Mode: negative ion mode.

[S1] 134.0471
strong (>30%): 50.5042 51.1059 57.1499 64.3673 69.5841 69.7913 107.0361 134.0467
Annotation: Neutral losses: HCN to 107.0361. Best ion formula, uncertain: C5H4N5-. This scan alone may not settle the call. Much of the strong signal is not assigned to this ion. Eluted at 14.0 min. Energy setting: 35.

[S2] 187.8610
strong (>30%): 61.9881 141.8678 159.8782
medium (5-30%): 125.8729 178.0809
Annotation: Reads as inorganic or metal-containing ion. This scan alone may not settle the call. Eluted at 13.9 min. Energy setting: 35.

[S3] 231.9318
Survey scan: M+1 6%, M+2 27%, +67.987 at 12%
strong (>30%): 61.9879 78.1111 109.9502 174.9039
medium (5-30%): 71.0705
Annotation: Reads as inorganic or metal-containing ion. Eluted at 14.0 min. Energy setting: 35.

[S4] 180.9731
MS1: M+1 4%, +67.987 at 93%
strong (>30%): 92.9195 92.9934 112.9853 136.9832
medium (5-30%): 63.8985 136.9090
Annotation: Neutral losses: CO2 to 136.9832. Likely Trifluoroacetic acid, O=C(O)C(F)(F)F (C2HF3O2, [M-H+HCOONa]-). Another ion of the same compound would help confirm this. Eluted at 13.9 min. Energy setting: 35.

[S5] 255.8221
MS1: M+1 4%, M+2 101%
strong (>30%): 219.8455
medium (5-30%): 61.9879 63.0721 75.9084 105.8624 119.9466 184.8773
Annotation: Reads as inorganic or metal-containing ion. This scan alone may not settle the call. Eluted at 14.0 min. Energy setting: 35.

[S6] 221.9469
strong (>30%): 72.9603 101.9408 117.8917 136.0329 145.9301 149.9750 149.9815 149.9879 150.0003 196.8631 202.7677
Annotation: Reads as inorganic or metal-containing ion. Eluted at 14.0 min. Energy setting: 35.

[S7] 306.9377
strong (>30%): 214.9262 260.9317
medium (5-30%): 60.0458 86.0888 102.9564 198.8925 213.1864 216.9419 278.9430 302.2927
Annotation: Reads as inorganic or metal-containing ion. Eluted at 13.8 min. Energy setting: 35.

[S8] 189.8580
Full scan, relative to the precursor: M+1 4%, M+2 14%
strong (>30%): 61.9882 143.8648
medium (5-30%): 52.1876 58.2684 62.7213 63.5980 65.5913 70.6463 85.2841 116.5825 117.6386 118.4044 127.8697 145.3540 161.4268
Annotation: Reads as inorganic or metal-containing ion. Eluted at 13.9 min. Energy setting: 35.

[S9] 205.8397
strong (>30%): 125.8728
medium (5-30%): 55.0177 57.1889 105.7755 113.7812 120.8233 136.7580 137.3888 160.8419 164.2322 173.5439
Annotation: Reads as inorganic or metal-containing ion. This scan alone may not settle the call. Eluted at 13.9 min. Energy setting: 35.

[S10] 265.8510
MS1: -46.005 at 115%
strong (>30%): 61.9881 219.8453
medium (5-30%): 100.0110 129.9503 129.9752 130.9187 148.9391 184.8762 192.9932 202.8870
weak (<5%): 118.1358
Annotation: Reads as inorganic or metal-containing ion. Eluted at 13.9 min. Energy setting: 35.

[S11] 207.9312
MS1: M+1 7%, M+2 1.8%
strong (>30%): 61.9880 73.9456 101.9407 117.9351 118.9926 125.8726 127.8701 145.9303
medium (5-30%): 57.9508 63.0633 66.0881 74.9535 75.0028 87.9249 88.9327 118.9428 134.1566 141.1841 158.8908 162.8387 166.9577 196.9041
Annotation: Reads as inorganic or metal-containing ion. Eluted at 14.0 min. Energy setting: 35.

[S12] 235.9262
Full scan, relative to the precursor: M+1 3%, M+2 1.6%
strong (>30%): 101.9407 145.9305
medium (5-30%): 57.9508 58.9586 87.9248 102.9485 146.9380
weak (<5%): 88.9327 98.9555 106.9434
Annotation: Reads as inorganic or metal-containing ion. Eluted at 14.0 min. Energy setting: 35.

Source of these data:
Organism or sample type: Vibrio cholerae
Mass spectrometer: Thermo Fusion Orbitrap
Study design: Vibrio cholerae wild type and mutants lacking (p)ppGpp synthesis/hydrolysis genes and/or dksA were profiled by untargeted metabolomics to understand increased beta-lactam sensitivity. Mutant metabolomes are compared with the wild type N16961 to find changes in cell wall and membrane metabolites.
Sample metadata: method: rp neg; strain: N16961 background; material: bacterial cells
Title: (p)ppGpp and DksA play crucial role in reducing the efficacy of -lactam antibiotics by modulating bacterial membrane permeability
